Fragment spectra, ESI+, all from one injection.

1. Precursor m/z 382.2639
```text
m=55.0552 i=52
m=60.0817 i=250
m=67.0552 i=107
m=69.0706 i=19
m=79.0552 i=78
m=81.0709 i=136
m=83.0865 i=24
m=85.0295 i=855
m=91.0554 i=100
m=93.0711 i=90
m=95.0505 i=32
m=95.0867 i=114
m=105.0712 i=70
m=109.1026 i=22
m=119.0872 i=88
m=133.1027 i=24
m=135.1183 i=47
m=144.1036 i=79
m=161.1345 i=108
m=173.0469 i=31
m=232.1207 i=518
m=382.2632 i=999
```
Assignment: Ion formula probably C21H36NO5+. This scan alone may not settle the call. Observed at 346 s.
Assigned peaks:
382.2632 = precursor
232.1207 = C10H18NO5+
161.1345 = C12H17+
144.1036 = C7H14NO2+
135.1183 = C10H15+
119.0872 = C9H11+
105.0712 = C8H9+
95.0867 = C7H11+
93.0711 = C7H9+
91.0554 = C7H7+
85.0295 = C4H5O2+
81.0709 = C6H9+
79.0552 = C6H7+
67.0552 = C5H7+
60.0817 = C3H10N+
55.0552 = C4H7+

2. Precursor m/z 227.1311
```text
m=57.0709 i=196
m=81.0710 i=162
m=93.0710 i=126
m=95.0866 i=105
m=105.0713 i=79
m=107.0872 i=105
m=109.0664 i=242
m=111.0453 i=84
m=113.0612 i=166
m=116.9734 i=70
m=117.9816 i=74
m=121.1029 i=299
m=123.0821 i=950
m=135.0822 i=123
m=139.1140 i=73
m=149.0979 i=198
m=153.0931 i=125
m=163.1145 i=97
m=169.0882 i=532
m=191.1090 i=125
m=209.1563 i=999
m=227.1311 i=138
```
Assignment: C12H19O4+; most likely C12H18O4 as [M+H]+. No structure assigned. Observed at 347 s.
Assigned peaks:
191.1090 = C12H15O2+ (2 H2O lost)
153.0931 = C9H13O2+ (C3H6O2 lost)
149.0979 = C10H13O+ (C2H6O3 lost)
135.0822 = C9H11O+ (C3H8O3 lost)
123.0821 = C8H11O+
121.1029 = C9H13+
113.0612 = C6H9O2+
111.0453 = C6H7O2+
109.0664 = C7H9O+
107.0872 = C8H11+
105.0713 = C8H9+
95.0866 = C7H11+
93.0710 = C7H9+
81.0710 = C6H9+
57.0709 = C4H9+

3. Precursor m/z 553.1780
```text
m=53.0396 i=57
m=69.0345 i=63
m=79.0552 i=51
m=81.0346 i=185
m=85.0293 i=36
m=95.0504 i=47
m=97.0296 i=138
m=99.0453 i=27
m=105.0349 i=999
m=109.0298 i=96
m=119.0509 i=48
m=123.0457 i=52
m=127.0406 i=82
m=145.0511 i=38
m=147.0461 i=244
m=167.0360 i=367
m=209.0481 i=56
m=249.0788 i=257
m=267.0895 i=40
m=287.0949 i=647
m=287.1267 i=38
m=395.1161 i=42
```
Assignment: Ion formula probably C29H29O11+. This scan alone may not settle the call. Observed at 352 s.
Assigned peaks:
395.1161 = C22H19O7+
249.0788 = C13H13O5+
167.0360 = C8H7O4+
147.0461 = C9H7O2+
127.0406 = C6H7O3+
123.0457 = C7H7O2+
119.0509 = C8H7O+
109.0298 = C6H5O2+
105.0349 = C7H5O+
97.0296 = C5H5O2+
95.0504 = C6H7O+
81.0346 = C5H5O+
79.0552 = C6H7+
69.0345 = C4H5O+
53.0396 = C4H5+

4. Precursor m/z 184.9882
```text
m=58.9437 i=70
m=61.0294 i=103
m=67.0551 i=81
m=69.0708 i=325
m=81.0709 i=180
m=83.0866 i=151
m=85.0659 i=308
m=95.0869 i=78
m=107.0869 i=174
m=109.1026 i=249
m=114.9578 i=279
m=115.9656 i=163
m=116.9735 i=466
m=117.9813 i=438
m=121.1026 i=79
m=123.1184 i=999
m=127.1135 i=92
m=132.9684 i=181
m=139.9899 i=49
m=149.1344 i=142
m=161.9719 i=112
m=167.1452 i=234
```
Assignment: Reads as inorganic or metal-containing ion. This scan alone may not settle the call. Observed at 348 s.

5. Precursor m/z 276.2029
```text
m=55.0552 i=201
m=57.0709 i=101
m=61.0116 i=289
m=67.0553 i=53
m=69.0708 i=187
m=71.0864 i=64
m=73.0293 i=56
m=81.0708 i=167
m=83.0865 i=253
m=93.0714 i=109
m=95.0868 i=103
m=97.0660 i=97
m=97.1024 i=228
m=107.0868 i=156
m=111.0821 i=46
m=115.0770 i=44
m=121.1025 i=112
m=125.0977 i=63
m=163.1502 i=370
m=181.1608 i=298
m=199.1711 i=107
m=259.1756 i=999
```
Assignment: Ion formula probably C14H30NO2S+. This scan alone may not settle the call. Observed at 351 s.
Assigned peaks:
259.1756 = C14H27O2S+ (NH3 lost)
199.1711 = C12H23O2+ (C2H7NS lost)
181.1608 = C12H21O+ (C2H9NOS lost)
163.1502 = C12H19+
125.0977 = C8H13O+
121.1025 = C9H13+
115.0770 = C6H11O2+
111.0821 = C7H11O+
107.0868 = C8H11+
97.1024 = C7H13+
97.0660 = C6H9O+
95.0868 = C7H11+
93.0714 = C7H9+
83.0865 = C6H11+
81.0708 = C6H9+
73.0293 = C3H5O2+
71.0864 = C5H11+
69.0708 = C5H9+
67.0553 = C5H7+
61.0116 = C2H5S+
57.0709 = C4H9+
55.0552 = C4H7+
Chance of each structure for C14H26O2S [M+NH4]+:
CCCCCCCCCC1CC(=O)OCCS1 (in silico) (0.10)
none of these (0.90)

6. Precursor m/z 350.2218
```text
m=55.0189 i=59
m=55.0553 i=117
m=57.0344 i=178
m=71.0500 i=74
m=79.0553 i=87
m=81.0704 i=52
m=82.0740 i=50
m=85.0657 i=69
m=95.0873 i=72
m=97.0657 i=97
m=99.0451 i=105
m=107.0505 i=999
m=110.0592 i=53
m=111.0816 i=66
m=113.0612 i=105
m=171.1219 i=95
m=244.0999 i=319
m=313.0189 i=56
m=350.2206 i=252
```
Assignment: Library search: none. No formula scored well. Small ions: 95.0873 C7H11+, 79.0553 C6H7+, 57.0344 C3H5O+, 55.0553 C4H7+, 55.0189 C3H3O+. Observed at 344 s.

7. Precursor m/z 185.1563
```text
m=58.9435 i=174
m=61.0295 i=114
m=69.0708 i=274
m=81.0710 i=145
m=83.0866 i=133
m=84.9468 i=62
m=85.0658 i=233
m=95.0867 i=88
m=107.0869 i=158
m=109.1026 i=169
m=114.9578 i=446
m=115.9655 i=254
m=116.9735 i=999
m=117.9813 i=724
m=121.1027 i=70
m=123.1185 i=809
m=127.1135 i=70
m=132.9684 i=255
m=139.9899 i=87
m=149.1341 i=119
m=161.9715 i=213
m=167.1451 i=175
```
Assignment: C11H21O2+; most likely C11H20O2 as [M+H]+. No structure assigned. Much of the strong signal is not assigned to this ion. Observed at 350 s.

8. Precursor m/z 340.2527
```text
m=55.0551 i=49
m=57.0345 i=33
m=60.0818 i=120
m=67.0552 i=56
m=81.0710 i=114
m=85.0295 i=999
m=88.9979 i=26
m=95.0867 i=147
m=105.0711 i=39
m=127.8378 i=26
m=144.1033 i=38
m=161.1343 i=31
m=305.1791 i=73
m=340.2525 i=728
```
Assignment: A weak lead: CAR 12:2, C19H33NO4, [M+H]+. This scan alone may not settle the call. Observed at 344 s.
Assigned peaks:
340.2525 = precursor
95.0867 = C7H11+
85.0295 = C4H5O2+
81.0710 = C6H9+
67.0552 = C5H7+
60.0818 = C3H10N+
55.0551 = C4H7+

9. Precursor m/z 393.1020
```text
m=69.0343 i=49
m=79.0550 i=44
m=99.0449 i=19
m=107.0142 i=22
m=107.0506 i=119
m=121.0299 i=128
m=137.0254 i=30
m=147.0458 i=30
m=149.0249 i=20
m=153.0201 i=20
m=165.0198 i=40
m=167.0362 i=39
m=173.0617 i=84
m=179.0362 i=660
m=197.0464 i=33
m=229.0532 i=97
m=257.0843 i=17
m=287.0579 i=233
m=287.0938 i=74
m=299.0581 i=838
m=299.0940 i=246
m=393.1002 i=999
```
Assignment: C22H17O7+; most likely C22H16O7 as [M+H]+. No structure assigned. Observed at 347 s.
Assigned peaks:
393.1002 = precursor
299.0581 = C16H11O6+ (C6H6O lost)
287.0579 = C15H11O6+
179.0362 = C9H7O4+
173.0617 = C11H9O2+
165.0198 = C8H5O4+
121.0299 = C7H5O2+
107.0506 = C7H7O+
79.0550 = C6H7+
69.0343 = C4H5O+

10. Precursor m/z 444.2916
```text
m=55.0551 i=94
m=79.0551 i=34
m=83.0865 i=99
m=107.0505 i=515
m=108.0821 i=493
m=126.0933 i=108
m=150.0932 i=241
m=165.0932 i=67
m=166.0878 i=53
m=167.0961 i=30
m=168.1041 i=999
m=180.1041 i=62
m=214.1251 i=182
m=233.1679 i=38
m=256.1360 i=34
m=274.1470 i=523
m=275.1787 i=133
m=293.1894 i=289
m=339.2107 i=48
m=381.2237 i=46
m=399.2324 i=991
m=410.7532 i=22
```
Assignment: Ion formula probably C21H43NNaO7+. Another ion of the same compound would help confirm this. Observed at 347 s.
Assigned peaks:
399.2324 = C19H36NaO7+ (C2H7N lost)
339.2107 = C17H32NaO5+
214.1251 = C14H16NO+
180.1041 = C10H14NO2+
168.1041 = C9H14NO2+
166.0878 = C9H12NO2+
165.0932 = C10H13O2+
150.0932 = C9H12NO+
126.0933 = C7H12NO+
108.0821 = C7H10N+
107.0505 = C7H7O+
83.0865 = C6H11+
55.0551 = C4H7+

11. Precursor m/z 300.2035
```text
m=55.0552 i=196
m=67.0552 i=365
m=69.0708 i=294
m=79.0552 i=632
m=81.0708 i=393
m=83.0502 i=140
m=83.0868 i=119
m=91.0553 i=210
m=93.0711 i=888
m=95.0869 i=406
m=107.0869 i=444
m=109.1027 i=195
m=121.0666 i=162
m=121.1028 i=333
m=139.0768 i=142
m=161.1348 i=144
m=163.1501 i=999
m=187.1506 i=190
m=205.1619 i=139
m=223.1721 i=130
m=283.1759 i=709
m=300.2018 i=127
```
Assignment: Ion formula probably C16H30NO2S+. This scan alone may not settle the call. Observed at 353 s.
Assigned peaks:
300.2018 = precursor
283.1759 = C16H27O2S+ (NH3 lost)
223.1721 = C14H23O2+ (C2H7NS lost)
205.1619 = C11H25OS+ (C5H5NO lost)
163.1501 = C12H19+
161.1348 = C9H21S+
139.0768 = C8H11O2+
121.1028 = C9H13+
109.1027 = C8H13+
107.0869 = C8H11+
95.0869 = C7H11+
93.0711 = C7H9+
91.0553 = C7H7+
83.0868 = C6H11+
83.0502 = C5H7O+
81.0708 = C6H9+
79.0552 = C6H7+
69.0708 = C5H9+
67.0552 = C5H7+
55.0552 = C4H7+

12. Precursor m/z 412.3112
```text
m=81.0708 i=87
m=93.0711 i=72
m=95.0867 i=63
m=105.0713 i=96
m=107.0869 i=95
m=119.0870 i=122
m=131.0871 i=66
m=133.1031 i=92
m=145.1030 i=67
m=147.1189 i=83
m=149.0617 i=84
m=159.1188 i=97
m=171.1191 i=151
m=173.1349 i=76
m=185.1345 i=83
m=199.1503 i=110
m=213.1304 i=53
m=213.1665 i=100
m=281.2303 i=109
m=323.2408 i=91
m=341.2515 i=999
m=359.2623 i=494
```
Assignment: [M+NH4]+ of C23H38O5; probably Norcholic acid, CC(CC(=O)O)C1CCC2C3C(O)CC4CC(O)CCC4(C)C3CC(O)C12C or a near isomer. Likely class: Steroids and steroid derivatives. This scan alone may not settle the call. Observed at 351 s.
Assigned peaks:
359.2623 = C23H35O3+ (2 H2O + NH3 lost)
341.2515 = C23H33O2+ (H9NO3 lost)
323.2408 = C23H31O+ (H11NO4 lost)
213.1665 = C16H21+
199.1503 = C15H19+
185.1345 = C14H17+
159.1188 = C12H15+
149.0617 = C9H9O2+
147.1189 = C11H15+
145.1030 = C11H13+
133.1031 = C10H13+
131.0871 = C10H11+
119.0870 = C9H11+
107.0869 = C8H11+
105.0713 = C8H9+
95.0867 = C7H11+
93.0711 = C7H9+
81.0708 = C6H9+
Chance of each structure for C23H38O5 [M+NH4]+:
Norcholic acid, CC(CC(=O)O)C1CCC2C3C(O)CC4CC(O)CCC4(C)C3CC(O)C12C (0.11)
CC(CCC(=O)O)C1CCC2C1C(O)CC1C2C(O)CC2CC(O)CCC21C (0.05)
Noravicholic acid, CC(CC(=O)O)C1C(O)CC2C3C(O)CC4CC(O)CCC4(C)C3CCC21C (0.03)
CC(CCC(=O)O)C1CCC2C3C(O)CC4CC(O)CCC4C3CC(O)C12C (0.03)
CC12CCC(O)CC1CC(O)C1C2CC(O)C2(C)C(CCCC(=O)O)CCC12 (0.03)
none of these (0.75)

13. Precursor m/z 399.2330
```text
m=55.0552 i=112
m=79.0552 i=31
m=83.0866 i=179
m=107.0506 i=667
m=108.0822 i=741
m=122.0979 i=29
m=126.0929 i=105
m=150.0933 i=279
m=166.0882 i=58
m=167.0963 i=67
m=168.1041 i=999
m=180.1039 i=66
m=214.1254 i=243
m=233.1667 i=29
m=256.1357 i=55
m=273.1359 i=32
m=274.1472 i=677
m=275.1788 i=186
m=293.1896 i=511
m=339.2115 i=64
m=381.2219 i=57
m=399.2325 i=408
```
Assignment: C23H31N2O4+; most likely C23H30N2O4 as [M+H]+. No structure assigned. This scan alone may not settle the call. Observed at 347 s.
Assigned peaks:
399.2325 = precursor
381.2219 = C23H29N2O3+ (H2O lost)
274.1472 = C16H20NO3+
256.1357 = C16H18NO2+
214.1254 = C14H16NO+
180.1039 = C10H14NO2+
168.1041 = C9H14NO2+
166.0882 = C9H12NO2+
150.0933 = C9H12NO+
126.0929 = C7H12NO+
108.0822 = C7H10N+
107.0506 = C7H7O+
83.0866 = C6H11+
55.0552 = C4H7+

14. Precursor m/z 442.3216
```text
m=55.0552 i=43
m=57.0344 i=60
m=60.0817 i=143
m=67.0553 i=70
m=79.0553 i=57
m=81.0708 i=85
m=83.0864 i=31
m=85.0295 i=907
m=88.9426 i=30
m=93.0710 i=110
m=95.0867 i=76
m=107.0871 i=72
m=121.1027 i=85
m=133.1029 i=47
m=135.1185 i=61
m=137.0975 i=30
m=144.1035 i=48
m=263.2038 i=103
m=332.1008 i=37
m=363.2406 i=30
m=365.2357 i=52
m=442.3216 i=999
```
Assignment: A weak lead: CAR 17:2;O2, C24H43NO6, [M+H]+. Observed at 352 s.
Assigned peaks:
442.3216 = precursor
365.2357 = C21H33O5+ (C3H11NO lost)
263.2038 = C17H27O2+
144.1035 = C7H14NO2+
135.1185 = C10H15+
133.1029 = C10H13+
121.1027 = C9H13+
107.0871 = C8H11+
95.0867 = C7H11+
93.0710 = C7H9+
85.0295 = C4H5O2+
81.0708 = C6H9+
79.0553 = C6H7+
67.0553 = C5H7+
60.0817 = C3H10N+
57.0344 = C3H5O+
55.0552 = C4H7+

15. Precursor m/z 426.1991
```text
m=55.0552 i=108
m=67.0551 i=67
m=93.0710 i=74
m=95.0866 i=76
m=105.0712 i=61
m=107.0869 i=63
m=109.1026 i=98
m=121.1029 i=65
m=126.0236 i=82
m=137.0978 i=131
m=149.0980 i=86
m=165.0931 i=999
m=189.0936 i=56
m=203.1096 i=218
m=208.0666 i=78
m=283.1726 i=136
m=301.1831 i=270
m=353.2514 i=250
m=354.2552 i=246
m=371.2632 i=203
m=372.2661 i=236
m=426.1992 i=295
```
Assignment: Ion formula probably C21H32NO6S+. Observed at 342 s.
Assigned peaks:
426.1992 = precursor
203.1096 = C10H19O2S+
189.0936 = C9H17O2S+
137.0978 = C9H13O+
126.0236 = C2H8NO3S+
121.1029 = C9H13+
109.1026 = C8H13+
107.0869 = C8H11+
105.0712 = C8H9+
95.0866 = C7H11+
93.0710 = C7H9+
67.0551 = C5H7+
55.0552 = C4H7+

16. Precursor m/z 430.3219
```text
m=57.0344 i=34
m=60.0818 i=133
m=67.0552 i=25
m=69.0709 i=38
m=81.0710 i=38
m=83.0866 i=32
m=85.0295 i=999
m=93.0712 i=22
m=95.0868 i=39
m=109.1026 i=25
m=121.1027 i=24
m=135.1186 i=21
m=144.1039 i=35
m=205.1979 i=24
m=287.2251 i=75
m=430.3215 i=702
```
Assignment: Likely the lipid CAR 16:1;O2 (C23H43NO6, [M+H]+). Observed at 350 s.
Assigned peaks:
430.3215 = precursor
287.2251 = C16H31O4+
85.0295 = C4H5O2+
60.0818 = C3H10N+

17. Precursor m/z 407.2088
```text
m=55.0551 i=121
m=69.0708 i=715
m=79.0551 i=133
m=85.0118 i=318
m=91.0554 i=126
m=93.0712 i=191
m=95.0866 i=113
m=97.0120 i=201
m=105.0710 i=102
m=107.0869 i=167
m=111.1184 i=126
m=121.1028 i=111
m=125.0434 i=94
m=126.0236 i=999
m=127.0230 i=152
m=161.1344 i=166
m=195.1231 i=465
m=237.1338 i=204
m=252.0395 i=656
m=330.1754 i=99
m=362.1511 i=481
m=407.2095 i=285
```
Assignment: Ion formula probably C18H35N2O4S2+. This scan alone may not settle the call. Observed at 352 s.
Assigned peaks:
330.1754 = C16H28NO4S+ (C2H7NS lost)
127.0230 = C6H7OS+
126.0236 = C2H8NO3S+
125.0434 = C7H9S+
121.1028 = C9H13+
111.1184 = C8H15+
107.0869 = C8H11+
105.0710 = C8H9+
97.0120 = C5H5S+
95.0866 = C7H11+
93.0712 = C7H9+
91.0554 = C7H7+
85.0118 = C4H5S+
79.0551 = C6H7+
69.0708 = C5H9+
55.0551 = C4H7+

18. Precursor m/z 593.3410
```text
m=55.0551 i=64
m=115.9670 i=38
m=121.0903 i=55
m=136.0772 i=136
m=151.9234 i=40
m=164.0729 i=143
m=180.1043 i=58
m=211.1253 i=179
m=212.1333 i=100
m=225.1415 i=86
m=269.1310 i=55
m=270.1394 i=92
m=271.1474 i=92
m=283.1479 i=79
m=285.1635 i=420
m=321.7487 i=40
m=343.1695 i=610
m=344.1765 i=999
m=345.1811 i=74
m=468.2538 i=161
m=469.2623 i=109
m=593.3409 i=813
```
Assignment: Ion formula probably C33H45N4O6+. This scan alone may not settle the call. Observed at 347 s.
Assigned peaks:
593.3409 = precursor
469.2623 = C28H37O6+
344.1765 = C22H22N3O+
283.1479 = C22H19+
225.1415 = C15H17N2+
211.1253 = C14H15N2+
180.1043 = C10H14NO2+
136.0772 = C8H10NO+
55.0551 = C4H7+
Chance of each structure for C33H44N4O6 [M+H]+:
CCC1=C(C)C(CC2=NC(=Cc3[nH]c(CC4NC(=O)C(C)C4CC)c(C)c3CCC(=O)O)C(CCC(=O)O)=C2C)NC1=O (in silico) (0.10)
none of these (0.90)

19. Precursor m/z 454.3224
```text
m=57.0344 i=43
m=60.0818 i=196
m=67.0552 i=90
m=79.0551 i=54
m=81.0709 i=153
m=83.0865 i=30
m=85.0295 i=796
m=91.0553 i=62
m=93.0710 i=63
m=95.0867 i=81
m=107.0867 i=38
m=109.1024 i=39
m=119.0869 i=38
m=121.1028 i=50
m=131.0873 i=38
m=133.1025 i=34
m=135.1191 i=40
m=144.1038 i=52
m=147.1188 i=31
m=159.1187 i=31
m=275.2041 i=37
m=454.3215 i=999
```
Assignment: A weak lead: CAR 18:3;O2, C25H43NO6, [M+H]+. This scan alone may not settle the call. Observed at 354 s.
Assigned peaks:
454.3215 = precursor
275.2041 = C18H27O2+
144.1038 = C7H14NO2+
133.1025 = C10H13+
131.0873 = C10H11+
121.1028 = C9H13+
119.0869 = C9H11+
109.1024 = C8H13+
107.0867 = C8H11+
95.0867 = C7H11+
93.0710 = C7H9+
91.0553 = C7H7+
85.0295 = C4H5O2+
81.0709 = C6H9+
79.0551 = C6H7+
67.0552 = C5H7+
60.0818 = C3H10N+
57.0344 = C3H5O+

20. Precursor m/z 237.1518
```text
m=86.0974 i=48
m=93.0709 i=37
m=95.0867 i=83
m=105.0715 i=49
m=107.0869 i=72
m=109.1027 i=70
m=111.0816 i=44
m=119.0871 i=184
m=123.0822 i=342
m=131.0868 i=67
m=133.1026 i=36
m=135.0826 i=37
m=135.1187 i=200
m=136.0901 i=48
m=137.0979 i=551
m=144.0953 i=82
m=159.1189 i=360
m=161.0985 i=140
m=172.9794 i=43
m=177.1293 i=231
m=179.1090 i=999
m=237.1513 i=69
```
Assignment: Composition C14H21O3+; not identified further. This scan alone may not settle the call. Observed at 348 s.
Assigned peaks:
237.1513 = precursor
177.1293 = C12H17O+ (C2H4O2 lost)
159.1189 = C12H15+ (C2H6O3 lost)
137.0979 = C9H13O+
135.1187 = C10H15+
131.0868 = C10H11+
123.0822 = C8H11O+
119.0871 = C9H11+
111.0816 = C7H11O+
109.1027 = C8H13+
107.0869 = C8H11+
105.0715 = C8H9+
95.0867 = C7H11+
Chance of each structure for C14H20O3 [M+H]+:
CC(=O)C=C(C)C12OOC(C=C1C)CC2(C)C (0.38)
CC(=O)C=C(C)C12OC1(C)C1OC1CC2(C)C (0.10)
4-[5-(4-oxopentan-2-yl)furan-2-yl]pentan-2-one, CC(=O)CC(C)c1ccc(C(C)CC(C)=O)o1 (0.08)
none of these (0.44)

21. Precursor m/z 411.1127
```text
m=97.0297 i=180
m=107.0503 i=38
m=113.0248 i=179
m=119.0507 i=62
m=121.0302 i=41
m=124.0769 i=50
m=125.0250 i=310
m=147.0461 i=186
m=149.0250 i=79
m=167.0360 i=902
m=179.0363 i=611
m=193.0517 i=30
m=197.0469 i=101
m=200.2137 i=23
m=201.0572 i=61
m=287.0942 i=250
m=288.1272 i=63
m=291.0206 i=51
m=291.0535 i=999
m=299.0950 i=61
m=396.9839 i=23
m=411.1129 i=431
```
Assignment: C22H19O8+; most likely C22H18O8 as [M+H]+. No structure assigned. This scan alone may not settle the call. Observed at 343 s.
Assigned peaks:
299.0950 = C17H15O5+
291.0535 = C14H11O7+
287.0942 = C16H15O5+
201.0572 = C12H9O3+
197.0469 = C9H9O5+
167.0360 = C8H7O4+
149.0250 = C8H5O3+
147.0461 = C9H7O2+
125.0250 = C6H5O3+
121.0302 = C7H5O2+
119.0507 = C8H7O+
113.0248 = C5H5O3+
97.0297 = C5H5O2+

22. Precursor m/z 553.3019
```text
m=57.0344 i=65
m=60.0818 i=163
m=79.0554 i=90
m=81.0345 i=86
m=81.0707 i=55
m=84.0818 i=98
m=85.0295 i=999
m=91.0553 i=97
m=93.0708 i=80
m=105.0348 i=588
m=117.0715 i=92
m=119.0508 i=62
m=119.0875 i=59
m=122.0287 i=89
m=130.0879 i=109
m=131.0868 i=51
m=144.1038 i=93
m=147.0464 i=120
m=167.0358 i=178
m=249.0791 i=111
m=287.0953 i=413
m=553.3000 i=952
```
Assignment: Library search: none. No formula scored well. Small ions: 144.1038 C7H14NO2+, 93.0708 C7H9+, 85.0295 C4H5O2+, 84.0818 C5H10N+, 81.0707 C6H9+, 79.0554 C6H7+, 60.0818 C3H10N+, 57.0344 C3H5O+. Possible markers: 85.0295 (the acylcarnitine marker). Observed at 345 s.

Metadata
Organism: Mus musculus
MS platform: Q Exactive
Dataset: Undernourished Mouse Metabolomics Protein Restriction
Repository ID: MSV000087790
